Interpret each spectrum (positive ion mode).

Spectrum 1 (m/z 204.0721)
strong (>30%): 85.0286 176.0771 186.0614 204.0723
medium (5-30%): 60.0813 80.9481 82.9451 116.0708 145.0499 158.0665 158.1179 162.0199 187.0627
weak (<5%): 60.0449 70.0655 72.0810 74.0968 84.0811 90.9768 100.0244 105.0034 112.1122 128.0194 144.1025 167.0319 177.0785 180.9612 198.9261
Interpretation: Neutral losses: H2O to 186.0614, CO to 176.0771, CH2O2 to 158.0665. Observed at 0.3 min.

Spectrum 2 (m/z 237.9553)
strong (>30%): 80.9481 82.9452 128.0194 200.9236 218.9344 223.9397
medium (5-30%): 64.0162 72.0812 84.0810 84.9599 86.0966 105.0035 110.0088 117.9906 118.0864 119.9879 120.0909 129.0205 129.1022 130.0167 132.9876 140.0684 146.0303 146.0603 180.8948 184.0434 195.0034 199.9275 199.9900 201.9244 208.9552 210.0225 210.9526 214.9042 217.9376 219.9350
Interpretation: Unassigned. Observed at 0.3 min.

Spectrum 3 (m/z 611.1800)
strong (>30%): 287.0738 [C10H16NaO8+] 347.0956 611.1808 [C22H36NaO18+ precursor]
medium (5-30%): 81.0338 [C5H5O+] 112.0507 155.0317 [C5H8NaO4+] 174.0391 183.0631 [C7H12NaO4+] 275.0739 [C9H16NaO8+] 407.1168 479.1386 [C17H28NaO14+]
weak (<5%): 80.9481 84.0808 110.0717 129.1021 134.0329 136.0621 143.0317 [C4H8NaO4+] 152.0571 161.0598 164.9201 176.0663 217.0686 [C7H14NaO6+] 234.9989 288.0787 290.0857 348.0985 408.1223 435.1126 460.0746 480.1399
Interpretation: Ion formula probably C22H36NaO18+. (p = 0.80). Observed at 0.4 min.

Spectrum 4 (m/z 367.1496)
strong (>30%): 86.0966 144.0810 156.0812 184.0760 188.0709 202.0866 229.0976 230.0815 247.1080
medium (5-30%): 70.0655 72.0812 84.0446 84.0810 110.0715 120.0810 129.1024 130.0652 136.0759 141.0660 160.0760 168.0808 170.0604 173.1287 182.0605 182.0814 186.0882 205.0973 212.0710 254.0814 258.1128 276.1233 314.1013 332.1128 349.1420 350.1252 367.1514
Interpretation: Candidate ion formulas, none certain: C17H23N2O7+ (score 0.87, explains 100%). If right, neutral C17H22N2O7, [M+H]+. Assuming C17H23N2O7+: fragment formulas: 350.1252 C17H20NO7+, 332.1128 C17H18NO6+, 314.1013 C17H16NO5+, 276.1233 C15H18NO4+, 258.1128 C15H16NO3+, 254.0814 C15H12NO3+, 247.1080 C13H15N2O3+, 230.0815 C13H12NO3+, 229.0976 C13H13N2O2+, 205.0973 C11H13N2O2+, 202.0866 C12H12NO2+, 188.0709 C11H10NO2+, 184.0760 C12H10NO+, 182.0814 C9H12NO3+, 182.0605 C12H8NO+, 173.1287 C8H17N2O2+, 170.0604 C11H8NO+, 168.0808 C12H10N+, 160.0760 C10H10NO+, 156.0812 C11H10N+, 144.0810 C10H10N+, 141.0660 C6H9N2O2+, 136.0759 C8H10NO+, 130.0652 C9H8N+, 129.1024 C6H13N2O+, 120.0810 C8H10N+, 86.0966 C5H12N+, 84.0810 C5H10N+, 84.0446 C4H6NO+, 72.0812 C4H10N+, 70.0655 C4H8N+. Neutral losses: H2O + NH3 to 332.1128, C6H10O5 to 205.0973. Observed at 0.5 min.

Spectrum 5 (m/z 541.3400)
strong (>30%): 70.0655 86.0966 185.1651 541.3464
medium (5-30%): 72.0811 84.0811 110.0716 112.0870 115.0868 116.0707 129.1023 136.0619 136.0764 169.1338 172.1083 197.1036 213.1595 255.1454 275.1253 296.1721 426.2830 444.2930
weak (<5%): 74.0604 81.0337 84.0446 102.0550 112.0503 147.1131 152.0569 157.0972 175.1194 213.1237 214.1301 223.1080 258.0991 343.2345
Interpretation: Fragments with one fitting formula: 147.1131 C6H15N2O2+, 136.0764 C8H10NO+, 116.0707 C5H10NO2+, 115.0868 C5H11N2O+, 112.0503 C4H6N3O+, 102.0550 C4H8NO2+, 86.0966 C5H12N+, 84.0811 C5H10N+, 84.0446 C4H6NO+, 81.0337 C5H5O+, 74.0604 C3H8NO+, 72.0811 C4H10N+, 70.0655 C4H8N+. Possible markers: 86.0966 (leucine or isoleucine immonium), 70.0655 (proline immonium). Observed at 0.7 min.

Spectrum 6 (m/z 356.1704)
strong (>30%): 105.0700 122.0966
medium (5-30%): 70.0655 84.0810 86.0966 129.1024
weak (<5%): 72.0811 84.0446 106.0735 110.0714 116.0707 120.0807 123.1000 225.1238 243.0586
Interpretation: Fragments with one fitting formula: 122.0966 C8H12N+, 105.0700 C8H9+, 86.0966 C5H12N+, 84.0810 C5H10N+, 70.0655 C4H8N+. Observed at 0.7 min.

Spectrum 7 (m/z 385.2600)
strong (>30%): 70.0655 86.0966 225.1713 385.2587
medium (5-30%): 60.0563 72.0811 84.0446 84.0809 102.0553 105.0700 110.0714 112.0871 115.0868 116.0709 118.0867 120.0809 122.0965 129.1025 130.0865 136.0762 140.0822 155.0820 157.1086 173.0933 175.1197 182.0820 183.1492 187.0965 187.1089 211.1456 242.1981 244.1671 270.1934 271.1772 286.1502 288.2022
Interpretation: Candidate ion formulas, none certain: C22H33N4O2+ (score 0.80, explains 89%). If right, neutral C22H32N4O2, [M+H]+. Assuming C22H33N4O2+: main product ions: 225.1713 C11H21N4O+, 211.1456 C11H19N2O2+, 183.1492 C10H19N2O+, 175.1197 C6H15N4O2+, 157.1086 C6H13N4O+, 155.0820 C7H11N2O2+, 140.0822 C6H10N3O+, 136.0762 C8H10NO+, 130.0865 C6H12NO2+, 129.1025 C6H13N2O+, 122.0965 C8H12N+, 120.0809 C8H10N+, 118.0867 C5H12NO2+, 116.0709 C5H10NO2+, 115.0868 C5H11N2O+, 112.0871 C5H10N3+, 110.0714 C5H8N3+, 105.0700 C8H9+, 102.0553 C4H8NO2+, 86.0966 C5H12N+, 84.0809 C5H10N+, 84.0446 C4H6NO+, 72.0811 C4H10N+, 70.0655 C4H8N+. Observed at 0.8 min.

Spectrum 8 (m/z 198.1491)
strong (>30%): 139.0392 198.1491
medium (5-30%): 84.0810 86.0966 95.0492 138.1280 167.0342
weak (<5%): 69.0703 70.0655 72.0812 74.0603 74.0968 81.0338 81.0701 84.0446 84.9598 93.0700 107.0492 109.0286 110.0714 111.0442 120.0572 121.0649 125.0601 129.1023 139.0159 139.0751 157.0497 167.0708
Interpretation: Ion formula probably C11H20NO2+. Observed at 0.8 min.

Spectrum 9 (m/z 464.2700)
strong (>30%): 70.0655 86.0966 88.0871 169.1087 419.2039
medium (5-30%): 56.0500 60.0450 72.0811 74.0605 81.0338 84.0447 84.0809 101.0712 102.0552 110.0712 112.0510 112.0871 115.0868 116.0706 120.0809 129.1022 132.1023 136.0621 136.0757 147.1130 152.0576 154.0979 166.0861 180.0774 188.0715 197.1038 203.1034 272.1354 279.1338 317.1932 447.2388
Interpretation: Fragments with one fitting formula: 147.1130 C6H15N2O2+, 132.1023 C6H14NO2+, 120.0809 C8H10N+, 116.0706 C5H10NO2+, 115.0868 C5H11N2O+, 110.0712 C5H8N3+, 102.0552 C4H8NO2+, 101.0712 C4H9N2O+, 88.0871 C3H10N3+, 86.0966 C5H12N+, 84.0809 C5H10N+, 84.0447 C4H6NO+, 81.0338 C5H5O+, 74.0605 C3H8NO+, 72.0811 C4H10N+, 70.0655 C4H8N+, 60.0450 C2H6NO+, 56.0500 C3H6N+. Possible markers: 120.0809 (phenylalanine immonium), 86.0966 (leucine or isoleucine immonium), 84.0809 (lysine or pipecolate immonium). Observed at 0.9 min.

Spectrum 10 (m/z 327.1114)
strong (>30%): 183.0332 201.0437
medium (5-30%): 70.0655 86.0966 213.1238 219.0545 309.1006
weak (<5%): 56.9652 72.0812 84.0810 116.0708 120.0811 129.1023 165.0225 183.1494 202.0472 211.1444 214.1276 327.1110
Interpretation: Candidate ion formulas, none certain: C13H19N4O4S+ (score 0.23, explains 91%). Fragments with one fitting formula: 86.0966 C5H12N+, 70.0655 C4H8N+. Observed at 1.3 min.

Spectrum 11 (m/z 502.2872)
strong (>30%): 86.0966 [C5H12N+] 258.1086 [C10H16N3O5+]
medium (5-30%): 70.0655 [C4H8N+] 72.0812 [C4H10N+] 84.0446 [C4H6NO+] 84.0810 [C5H10N+] 101.0711 [C4H9N2O+] 102.0552 [C4H8NO2+] 129.0661 [C5H9N2O2+] 129.1025 [C6H13N2O+] 130.0501 [C5H8NO3+] 130.0865 [C6H12NO2+] 147.0766 [C5H11N2O3+] 147.1129 [C6H15N2O2+] 197.1289 [C10H17N2O2+] 199.1809 [C11H23N2O+] 215.1393 [C10H19N2O3+] 223.0714 [C10H11N2O4+] 227.1756 [C12H23N2O2+] 240.0983 [C10H14N3O4+] 241.0821 [C10H13N2O5+] 243.1341 [C11H19N2O4+] 260.1969 [C12H26N3O3+] 276.1189 [C10H18N3O6+] 484.3188
weak (<5%): 133.0610 [C4H9N2O3+] 136.0759 [C8H10NO+] 173.1289 201.1240 213.0873 225.1244 242.1510 242.1871 244.0930 [C9H14N3O5+] 288.1193 356.2184
Interpretation: Ion formula probably C22H40N5O8+. Another ion of the same compound would help confirm this. (p = 0.72). Observed at 1.3 min.

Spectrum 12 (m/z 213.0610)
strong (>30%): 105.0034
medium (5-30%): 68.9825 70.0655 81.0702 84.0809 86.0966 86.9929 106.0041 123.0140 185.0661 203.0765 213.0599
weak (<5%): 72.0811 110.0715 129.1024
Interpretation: Neutral losses: CO to 185.0661. Observed at 1.3 min.

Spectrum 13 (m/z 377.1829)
strong (>30%): 116.0708 [C5H10NO2+] 120.0809 [C8H10N+] 262.1187 [C13H16N3O3+]
medium (5-30%): 70.0655 [C4H8N+] 72.0811 [C4H10N+] 84.0810 [C5H10N+] 86.0966 [C5H12N+] 129.1024 [C6H13N2O+] 136.0759 [C8H10NO+] 175.0868 [C10H11N2O+] 196.0607 [C9H10NO4+] 213.0874 [C9H13N2O4+] 217.0976 [C12H13N2O2+] 234.1237 [C12H16N3O2+] 245.0923 [C13H13N2O3+]
weak (<5%): 58.0657 [C3H8N+] 60.0449 70.0290 74.0603 84.0446 87.0555 102.0551 102.0915 110.0714 [C5H8N3+] 121.0843 169.1339 171.0767 [C7H11N2O3+] 172.0761 195.0765 [C9H11N2O3+] 228.0660 230.1136 263.1210 315.1331 343.1286 360.1557 [C18H22N3O5+]
Interpretation: [M+H]+ of C18H24N4O5; probably Phe-Asn-Pro, NC(=O)CC(NC(=O)C(N)Cc1ccccc1)C(=O)N1CCCC1C(=O)O or a near isomer. (p = 0.75). Observed at 1.4 min.
Structure candidates for C18H24N4O5 [M+H]+, most likely first: Phe-Asn-Pro, NC(=O)CC(NC(=O)C(N)Cc1ccccc1)C(=O)N1CCCC1C(=O)O, p=0.75 | other, p=0.25

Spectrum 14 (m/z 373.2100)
strong (>30%): 70.0655 72.0812 84.0810 86.0966 129.1024
medium (5-30%): 60.0449 74.0604 84.0446 102.0552 110.0715 116.0708 130.0865 143.1181 147.1129 171.1131 185.0923 199.1808 203.1030 227.1760 229.1551
weak (<5%): 56.0501 87.0999 88.0395 101.0712 101.1075 120.0810 130.0504 130.0654 136.0760 147.0765 148.0607 157.0974 173.1285 197.1653 242.1867 258.1452
Interpretation: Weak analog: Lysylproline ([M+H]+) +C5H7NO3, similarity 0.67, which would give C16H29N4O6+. Candidate ion formulas, none certain: C21H29N2O4+ (score 0.23, explains 97%). Fragments with one fitting formula: 147.1129 C6H15N2O2+, 116.0708 C5H10NO2+, 102.0552 C4H8NO2+, 86.0966 C5H12N+, 84.0810 C5H10N+, 84.0446 C4H6NO+, 74.0604 C3H8NO+, 72.0812 C4H10N+, 70.0655 C4H8N+, 60.0449 C2H6NO+. Possible markers: 86.0966 (leucine or isoleucine immonium), 84.0810 (lysine or pipecolate immonium), 70.0655 (proline immonium). Observed at 1.4 min.

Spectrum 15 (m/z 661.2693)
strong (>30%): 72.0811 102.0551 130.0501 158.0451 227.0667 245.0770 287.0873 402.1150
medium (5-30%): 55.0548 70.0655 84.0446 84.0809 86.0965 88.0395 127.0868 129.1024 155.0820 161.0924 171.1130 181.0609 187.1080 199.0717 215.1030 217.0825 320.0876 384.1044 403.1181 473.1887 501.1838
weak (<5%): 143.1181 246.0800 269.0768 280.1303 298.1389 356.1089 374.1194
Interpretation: Fragments with one fitting formula: 130.0501 C5H8NO3+, 102.0551 C4H8NO2+, 88.0395 C3H6NO2+, 86.0965 C5H12N+, 84.0809 C5H10N+, 84.0446 C4H6NO+, 72.0811 C4H10N+, 70.0655 C4H8N+, 55.0548 C4H7+. Possible markers: 84.0446 (glutamate or glutamine fragment), 70.0655 (proline immonium). Observed at 1.5 min.

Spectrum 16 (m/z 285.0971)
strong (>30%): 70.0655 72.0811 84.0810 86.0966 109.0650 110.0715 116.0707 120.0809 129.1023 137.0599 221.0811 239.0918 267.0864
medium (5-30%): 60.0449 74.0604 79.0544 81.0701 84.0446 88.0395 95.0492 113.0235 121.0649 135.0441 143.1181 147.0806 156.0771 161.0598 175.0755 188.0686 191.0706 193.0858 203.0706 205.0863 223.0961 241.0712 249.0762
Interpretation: Candidate ion formulas, none certain: C14H13N4O3+ (score 0.67, explains 96%). If right, neutral C14H12N4O3, [M+H]+. Assuming C14H13N4O3+: main product ions: 267.0864 C14H11N4O2+, 249.0762 C14H9N4O+, 241.0712 C12H9N4O2+, 239.0918 C13H11N4O+, 221.0811 C13H9N4+, 203.0706 C12H11O3+, 191.0706 C11H11O3+, 175.0755 C11H11O2+, 161.0598 C10H9O2+, 147.0806 C10H11O+, 137.0599 C8H9O2+, 135.0441 C8H7O2+, 121.0649 C8H9O+, 120.0809 C8H10N+, 113.0235 C5H5O3+, 110.0715 C5H8N3+, 109.0650 C7H9O+, 95.0492 C6H7O+, 88.0395 C3H6NO2+, 84.0446 C4H6NO+, 81.0701 C6H9+, 79.0544 C6H7+, 70.0655 C4H8N+, 60.0449 C2H6NO+. Neutral losses: H2O to 267.0864, CH2O2 to 239.0918, CH2O2 + H2O to 221.0811. Observed at 1.6 min.

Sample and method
Source given for the study: environmental samples
Acquired on: Q Exactive
Study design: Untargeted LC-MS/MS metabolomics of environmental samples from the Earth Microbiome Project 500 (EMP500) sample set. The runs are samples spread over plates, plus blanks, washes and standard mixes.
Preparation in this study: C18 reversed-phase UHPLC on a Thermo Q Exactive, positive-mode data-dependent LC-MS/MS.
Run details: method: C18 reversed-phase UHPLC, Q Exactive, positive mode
Data set: EMP 500 Metabolomics
Repository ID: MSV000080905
